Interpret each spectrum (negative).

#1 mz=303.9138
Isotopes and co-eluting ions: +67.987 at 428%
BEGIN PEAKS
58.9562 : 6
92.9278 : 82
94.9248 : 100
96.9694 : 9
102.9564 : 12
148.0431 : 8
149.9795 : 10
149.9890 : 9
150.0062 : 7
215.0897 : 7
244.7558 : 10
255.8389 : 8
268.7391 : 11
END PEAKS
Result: Likely inorganic or metal-containing ion. Retention time: 37 s. Energy setting: 35.

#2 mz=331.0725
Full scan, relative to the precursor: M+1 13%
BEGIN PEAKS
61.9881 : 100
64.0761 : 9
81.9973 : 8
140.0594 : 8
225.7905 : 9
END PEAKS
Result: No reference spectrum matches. Formula candidates: C19H11N2O4-, score 0.17. Retention time: 240 s. Energy setting: 35.

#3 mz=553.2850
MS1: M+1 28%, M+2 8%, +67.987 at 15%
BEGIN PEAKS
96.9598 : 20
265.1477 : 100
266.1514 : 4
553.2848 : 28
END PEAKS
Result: Ion formula probably C24H50NaO8S2-. Another ion of the same compound would help confirm this. Retention time: 621 s. Energy setting: 35.
Peak assignments: 96.9598 HO4S-; 265.1477 C12H25O4S-; 553.2848 C24H50NaO8S2- precursor

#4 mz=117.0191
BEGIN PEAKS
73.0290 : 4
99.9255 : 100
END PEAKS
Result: Ion formula probably C4H5O4-. This scan alone may not settle the call. Some main peaks are unassigned, so the spectrum may be mixed. The spectrum may be mixed. Retention time: 31 s. Energy setting: 35.

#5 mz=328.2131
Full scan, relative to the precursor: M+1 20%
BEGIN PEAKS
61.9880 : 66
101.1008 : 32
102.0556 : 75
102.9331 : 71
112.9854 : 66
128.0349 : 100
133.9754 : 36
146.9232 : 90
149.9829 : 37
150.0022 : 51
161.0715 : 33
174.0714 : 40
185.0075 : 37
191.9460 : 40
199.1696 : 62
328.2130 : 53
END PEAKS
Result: Composition C17H30NO5-; not identified further. Some main peaks are unassigned, so the spectrum may be mixed. Retention time: 602 s. Energy setting: 35.

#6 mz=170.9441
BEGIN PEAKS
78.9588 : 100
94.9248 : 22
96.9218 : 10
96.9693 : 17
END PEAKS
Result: Likely inorganic or metal-containing ion. The spectrum may be mixed. Retention time: 40 s. Energy setting: 35.

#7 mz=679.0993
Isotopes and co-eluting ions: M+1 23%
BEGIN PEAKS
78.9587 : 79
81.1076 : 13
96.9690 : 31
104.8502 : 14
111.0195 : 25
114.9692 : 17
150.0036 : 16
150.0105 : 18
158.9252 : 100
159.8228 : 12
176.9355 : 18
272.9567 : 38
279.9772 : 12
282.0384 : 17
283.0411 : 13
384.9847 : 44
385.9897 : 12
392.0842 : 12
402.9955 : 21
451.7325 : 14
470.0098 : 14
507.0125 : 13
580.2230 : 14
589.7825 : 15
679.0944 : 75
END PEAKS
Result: Composition C20H30N3O19P2-; not identified further. What was isolated is the M+1 isotope of that ion. Retention time: 81 s. Energy setting: 35.

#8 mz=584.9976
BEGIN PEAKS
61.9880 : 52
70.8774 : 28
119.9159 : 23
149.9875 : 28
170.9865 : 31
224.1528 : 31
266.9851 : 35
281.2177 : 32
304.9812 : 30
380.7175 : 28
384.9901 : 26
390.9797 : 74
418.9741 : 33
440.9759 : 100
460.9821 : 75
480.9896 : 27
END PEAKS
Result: Likely inorganic or metal-containing ion. The spectrum may be mixed. Retention time: 597 s. Energy setting: 35.

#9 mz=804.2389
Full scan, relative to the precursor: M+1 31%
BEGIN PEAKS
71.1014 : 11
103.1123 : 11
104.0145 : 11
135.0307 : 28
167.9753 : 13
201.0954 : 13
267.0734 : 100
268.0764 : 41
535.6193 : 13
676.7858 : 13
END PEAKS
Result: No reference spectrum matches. Formula: undetermined. Retention time: 238 s. Energy setting: 35.

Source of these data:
Organism or sample type: Vibrio cholerae
MS platform: Thermo Fusion Orbitrap
Study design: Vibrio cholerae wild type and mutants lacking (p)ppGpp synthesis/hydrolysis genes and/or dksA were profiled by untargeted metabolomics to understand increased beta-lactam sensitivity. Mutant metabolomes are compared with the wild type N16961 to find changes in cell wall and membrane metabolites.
Strain: N16961 background
Material: bacterial cells
Method: rp neg
Sample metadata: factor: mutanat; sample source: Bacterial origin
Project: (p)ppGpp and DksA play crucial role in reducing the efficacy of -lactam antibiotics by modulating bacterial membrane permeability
